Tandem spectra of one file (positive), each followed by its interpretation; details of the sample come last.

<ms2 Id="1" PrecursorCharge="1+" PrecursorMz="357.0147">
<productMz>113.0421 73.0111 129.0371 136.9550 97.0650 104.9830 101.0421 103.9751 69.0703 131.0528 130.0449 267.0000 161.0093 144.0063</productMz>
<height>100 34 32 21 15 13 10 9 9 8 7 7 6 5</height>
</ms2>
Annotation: Low-mass fragments fit 97.0650 C6H9O+, 69.0703 C5H9+. No confident formula. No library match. Eluted at 600 s.

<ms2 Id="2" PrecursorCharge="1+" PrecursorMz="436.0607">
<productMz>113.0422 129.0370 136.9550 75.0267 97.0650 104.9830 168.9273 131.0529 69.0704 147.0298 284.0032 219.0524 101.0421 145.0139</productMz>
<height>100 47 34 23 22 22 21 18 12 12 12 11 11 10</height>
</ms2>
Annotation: Low-mass fragments fit 145.0139 C5H5O5+, 97.0650 C6H9O+, 69.0704 C5H9+. No confident formula. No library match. Eluted at 630 s.

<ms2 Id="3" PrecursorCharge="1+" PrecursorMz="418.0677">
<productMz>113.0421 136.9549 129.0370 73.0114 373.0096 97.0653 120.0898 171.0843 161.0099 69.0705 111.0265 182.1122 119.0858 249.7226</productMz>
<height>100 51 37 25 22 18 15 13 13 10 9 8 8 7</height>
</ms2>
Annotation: Precursor loses C2H7N to 373.0096. Low-mass fragments fit 119.0858 C9H11+, 97.0653 C6H9O+, 69.0705 C5H9+. No confident formula. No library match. Eluted at 637 s.

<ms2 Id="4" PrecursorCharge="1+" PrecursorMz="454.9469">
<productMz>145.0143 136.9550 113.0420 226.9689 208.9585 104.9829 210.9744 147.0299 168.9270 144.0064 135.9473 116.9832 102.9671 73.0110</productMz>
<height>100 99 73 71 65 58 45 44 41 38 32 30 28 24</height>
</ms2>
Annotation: No confident formula. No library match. Eluted at 653 s.

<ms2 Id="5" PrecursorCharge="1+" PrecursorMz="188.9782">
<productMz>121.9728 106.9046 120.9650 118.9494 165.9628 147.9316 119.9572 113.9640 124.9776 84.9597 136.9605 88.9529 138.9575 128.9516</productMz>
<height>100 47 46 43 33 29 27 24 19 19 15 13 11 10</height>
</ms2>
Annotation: Reads as inorganic or metal-containing ion. (p = 0.65). Eluted at 847 s.

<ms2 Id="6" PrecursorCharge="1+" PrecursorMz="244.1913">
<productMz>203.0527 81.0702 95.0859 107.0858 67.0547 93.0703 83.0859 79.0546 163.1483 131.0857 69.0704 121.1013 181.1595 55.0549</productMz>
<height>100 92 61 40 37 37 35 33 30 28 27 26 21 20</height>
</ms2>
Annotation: The ion is C13H26NO3+. (p = 1.00). Eluted at 722 s.
Chance of each structure for C13H25NO3 [M+H]+: 13-amino-13-oxotridecanoic acid, NC(=O)CCCCCCCCCCCC(=O)O (in silico): 13%; something else: 87%
Annotated peaks: m/z 181.1595 C12H21O+ (loss of CH5NO2); m/z 163.1483 C12H19+ (loss of CH7NO3); m/z 131.0857 C10H11+; m/z 121.1013 C9H13+; m/z 107.0858 C8H11+; m/z 95.0859 C7H11+; m/z 93.0703 C7H9+; m/z 83.0859 C6H11+; m/z 81.0702 C6H9+; m/z 79.0546 C6H7+; m/z 69.0704 C5H9+; m/z 67.0547 C5H7+; m/z 55.0549 C4H7+

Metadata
MS platform: Q Exactive
Study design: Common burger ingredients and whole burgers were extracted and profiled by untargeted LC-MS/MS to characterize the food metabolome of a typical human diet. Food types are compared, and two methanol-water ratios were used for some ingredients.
This injection: method: reverse phase C18, positive ESI, Q Exactive; material: Onions; extract: methanol-water 1:1
Dataset: Burger ingredients common human diet
Keywords: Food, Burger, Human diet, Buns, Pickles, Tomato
